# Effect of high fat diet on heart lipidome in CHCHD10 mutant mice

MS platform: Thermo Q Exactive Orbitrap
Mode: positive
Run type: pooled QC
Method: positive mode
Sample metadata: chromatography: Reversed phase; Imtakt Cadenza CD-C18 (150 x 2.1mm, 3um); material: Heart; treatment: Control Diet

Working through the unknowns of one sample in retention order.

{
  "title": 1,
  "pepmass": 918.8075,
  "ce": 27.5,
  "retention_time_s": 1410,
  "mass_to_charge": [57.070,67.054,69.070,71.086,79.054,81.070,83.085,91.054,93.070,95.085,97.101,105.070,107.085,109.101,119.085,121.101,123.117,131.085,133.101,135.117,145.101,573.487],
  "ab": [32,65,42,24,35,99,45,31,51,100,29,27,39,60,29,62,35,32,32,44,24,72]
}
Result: C57H108NO7+; most likely C57H104O7 as [M+NH4]+. No structure assigned. The spectrum may be mixed.
Peak assignments: 573.487 = C37H65O4+; 145.101 = C11H13+; 135.117 = C10H15+; 133.101 = C10H13+; 131.085 = C10H11+; 123.117 = C9H15+; 121.101 = C9H13+; 119.085 = C9H11+; 109.101 = C8H13+; 107.085 = C8H11+; 105.070 = C8H9+; 97.101 = C7H13+; 95.085 = C7H11+; 93.070 = C7H9+; 91.054 = C7H7+; 83.085 = C6H11+; 81.070 = C6H9+; 79.054 = C6H7+; 71.086 = C5H11+; 69.070 = C5H9+; 67.054 = C5H7+; 57.070 = C4H9+

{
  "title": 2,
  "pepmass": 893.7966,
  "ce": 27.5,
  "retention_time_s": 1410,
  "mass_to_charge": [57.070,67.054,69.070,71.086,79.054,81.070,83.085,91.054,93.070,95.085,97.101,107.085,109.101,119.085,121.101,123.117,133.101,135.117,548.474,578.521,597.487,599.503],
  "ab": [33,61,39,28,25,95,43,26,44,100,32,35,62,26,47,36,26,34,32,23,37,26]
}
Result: Tentative composition C55H106NO7+. The spectrum may be mixed.

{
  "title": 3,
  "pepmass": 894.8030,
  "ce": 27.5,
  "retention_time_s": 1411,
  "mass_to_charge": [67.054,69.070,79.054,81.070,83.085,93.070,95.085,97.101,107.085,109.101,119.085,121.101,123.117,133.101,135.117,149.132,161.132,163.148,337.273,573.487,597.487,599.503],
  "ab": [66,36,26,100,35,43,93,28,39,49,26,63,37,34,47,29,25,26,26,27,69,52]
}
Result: Fragments with one fitting formula: 163.148 C12H19+, 161.132 C12H17+, 149.132 C11H17+, 135.117 C10H15+, 133.101 C10H13+, 123.117 C9H15+, 121.101 C9H13+, 119.085 C9H11+, 109.101 C8H13+, 107.085 C8H11+, 97.101 C7H13+, 95.085 C7H11+, 93.070 C7H9+, 83.085 C6H11+, 81.070 C6H9+, 79.054 C6H7+, 69.070 C5H9+, 67.054 C5H7+. The spectrum may be mixed.

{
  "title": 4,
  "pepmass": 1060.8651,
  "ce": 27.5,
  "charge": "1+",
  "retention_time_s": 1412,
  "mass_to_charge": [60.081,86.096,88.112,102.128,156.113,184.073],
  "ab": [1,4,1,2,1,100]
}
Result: C64H119NO8P+; most likely C64H118NO8P as [M+H]+. No structure assigned.

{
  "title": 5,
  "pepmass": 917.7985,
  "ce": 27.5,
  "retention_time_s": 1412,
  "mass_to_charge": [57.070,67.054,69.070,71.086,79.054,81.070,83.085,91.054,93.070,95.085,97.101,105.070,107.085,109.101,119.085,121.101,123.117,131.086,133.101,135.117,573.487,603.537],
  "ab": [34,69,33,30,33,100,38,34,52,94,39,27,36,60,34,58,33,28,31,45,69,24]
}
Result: Tentative composition C57H106NO7+. What was isolated is the M+1 isotope of that ion.

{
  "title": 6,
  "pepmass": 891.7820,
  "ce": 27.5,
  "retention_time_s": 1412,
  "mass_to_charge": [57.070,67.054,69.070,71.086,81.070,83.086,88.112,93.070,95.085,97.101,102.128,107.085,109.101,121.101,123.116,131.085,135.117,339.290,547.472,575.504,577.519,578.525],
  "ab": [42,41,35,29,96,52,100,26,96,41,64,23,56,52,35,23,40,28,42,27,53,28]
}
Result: Composition C55H104NO7+; not identified further. Likely class: Glycerolipids. What was isolated is the M+1 isotope of that ion.

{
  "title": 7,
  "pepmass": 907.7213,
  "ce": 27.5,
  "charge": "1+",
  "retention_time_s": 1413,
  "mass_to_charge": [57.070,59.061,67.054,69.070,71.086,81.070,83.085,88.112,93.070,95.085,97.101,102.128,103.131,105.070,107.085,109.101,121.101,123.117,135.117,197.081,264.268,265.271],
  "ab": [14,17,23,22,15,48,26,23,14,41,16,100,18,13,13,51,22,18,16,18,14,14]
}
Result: Fragments with one fitting formula: 135.117 C10H15+, 123.117 C9H15+, 121.101 C9H13+, 109.101 C8H13+, 107.085 C8H11+, 105.070 C8H9+, 102.128 C6H16N+, 97.101 C7H13+, 95.085 C7H11+, 93.070 C7H9+, 88.112 C5H14N+, 83.085 C6H11+, 81.070 C6H9+, 71.086 C5H11+, 69.070 C5H9+, 67.054 C5H7+, 59.061 C2H7N2+, 57.070 C4H9+.

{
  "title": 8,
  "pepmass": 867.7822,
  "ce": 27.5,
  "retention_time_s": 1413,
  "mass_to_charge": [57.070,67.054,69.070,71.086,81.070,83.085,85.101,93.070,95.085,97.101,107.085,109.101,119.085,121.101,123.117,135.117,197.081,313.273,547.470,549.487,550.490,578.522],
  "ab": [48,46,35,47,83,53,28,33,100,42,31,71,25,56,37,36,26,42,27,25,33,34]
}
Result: Fragments with one fitting formula: 135.117 C10H15+, 123.117 C9H15+, 121.101 C9H13+, 119.085 C9H11+, 109.101 C8H13+, 107.085 C8H11+, 97.101 C7H13+, 95.085 C7H11+, 93.070 C7H9+, 85.101 C6H13+, 83.085 C6H11+, 81.070 C6H9+, 71.086 C5H11+, 69.070 C5H9+, 67.054 C5H7+, 57.070 C4H9+. The spectrum may be mixed.

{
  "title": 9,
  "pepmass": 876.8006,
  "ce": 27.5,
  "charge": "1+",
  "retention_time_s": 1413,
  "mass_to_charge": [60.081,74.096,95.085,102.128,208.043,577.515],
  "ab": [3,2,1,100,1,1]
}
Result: Tentative composition C55H106NO6+. Likely class: Glycerolipids. A better scan would help confirm this.

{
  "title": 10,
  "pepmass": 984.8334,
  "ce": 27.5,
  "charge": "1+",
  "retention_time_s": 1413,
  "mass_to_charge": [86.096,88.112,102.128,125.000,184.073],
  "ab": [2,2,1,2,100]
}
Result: Tentatively the lipid PC 50:1 (C58H114NO8P, [M+H]+).

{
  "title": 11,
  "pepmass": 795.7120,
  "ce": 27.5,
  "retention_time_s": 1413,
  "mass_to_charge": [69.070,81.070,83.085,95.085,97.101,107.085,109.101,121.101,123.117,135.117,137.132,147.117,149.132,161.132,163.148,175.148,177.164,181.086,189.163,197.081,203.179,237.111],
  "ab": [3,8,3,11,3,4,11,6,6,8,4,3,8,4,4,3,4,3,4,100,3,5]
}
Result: Fragments with one fitting formula: 149.132 C11H17+, 135.117 C10H15+, 123.117 C9H15+, 121.101 C9H13+, 109.101 C8H13+, 95.085 C7H11+, 81.070 C6H9+. The spectrum may be mixed.

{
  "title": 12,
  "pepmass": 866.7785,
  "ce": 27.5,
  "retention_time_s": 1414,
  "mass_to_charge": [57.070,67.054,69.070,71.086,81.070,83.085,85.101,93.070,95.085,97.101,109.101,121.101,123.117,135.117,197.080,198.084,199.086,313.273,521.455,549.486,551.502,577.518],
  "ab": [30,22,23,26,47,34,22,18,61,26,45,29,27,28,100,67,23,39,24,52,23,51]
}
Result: Tentative composition C53H104NO7+. The spectrum may be mixed.
Peak assignments: 577.518 = C37H69O4+; 551.502 = C35H67O4+; 549.486 = C35H65O4+; 521.455 = C33H61O4+; 313.273 = C19H37O3+; 197.080 = C10H13O4+; 135.117 = C10H15+; 123.117 = C9H15+; 121.101 = C9H13+; 109.101 = C8H13+; 97.101 = C7H13+; 95.085 = C7H11+; 93.070 = C7H9+; 85.101 = C6H13+; 83.085 = C6H11+; 81.070 = C6H9+; 71.086 = C5H11+; 69.070 = C5H9+; 67.054 = C5H7+; 57.070 = C4H9+

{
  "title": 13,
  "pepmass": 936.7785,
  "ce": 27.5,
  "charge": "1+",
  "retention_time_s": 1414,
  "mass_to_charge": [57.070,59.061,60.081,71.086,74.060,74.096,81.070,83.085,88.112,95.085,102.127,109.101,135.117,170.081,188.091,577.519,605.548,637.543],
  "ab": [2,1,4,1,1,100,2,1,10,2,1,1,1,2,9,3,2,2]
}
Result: Tentative composition C60H104NO6+. What was isolated is the M+2 isotope of that ion.

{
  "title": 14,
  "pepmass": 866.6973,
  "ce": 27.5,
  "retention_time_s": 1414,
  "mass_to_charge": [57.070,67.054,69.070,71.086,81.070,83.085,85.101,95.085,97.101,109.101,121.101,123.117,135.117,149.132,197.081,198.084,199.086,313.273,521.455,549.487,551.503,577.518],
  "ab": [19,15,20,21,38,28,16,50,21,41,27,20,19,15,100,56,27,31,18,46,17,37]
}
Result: Fragments with one fitting formula: 149.132 C11H17+, 135.117 C10H15+, 123.117 C9H15+, 121.101 C9H13+, 109.101 C8H13+, 97.101 C7H13+, 95.085 C7H11+, 85.101 C6H13+, 83.085 C6H11+, 81.070 C6H9+, 71.086 C5H11+, 69.070 C5H9+, 67.054 C5H7+, 57.070 C4H9+. The spectrum may be mixed.

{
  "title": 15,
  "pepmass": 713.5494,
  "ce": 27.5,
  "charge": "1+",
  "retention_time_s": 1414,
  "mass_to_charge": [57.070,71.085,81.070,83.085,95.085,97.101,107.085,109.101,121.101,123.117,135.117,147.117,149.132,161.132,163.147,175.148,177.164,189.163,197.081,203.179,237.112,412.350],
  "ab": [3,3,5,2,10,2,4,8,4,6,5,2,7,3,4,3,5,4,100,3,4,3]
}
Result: Tentative composition C48H73O4+.
Peak assignments: 237.112 = C13H17O4+; 197.081 = C10H13O4+; 177.164 = C13H21+; 149.132 = C11H17+; 135.117 = C10H15+; 123.117 = C9H15+; 121.101 = C9H13+; 109.101 = C8H13+; 95.085 = C7H11+; 81.070 = C6H9+
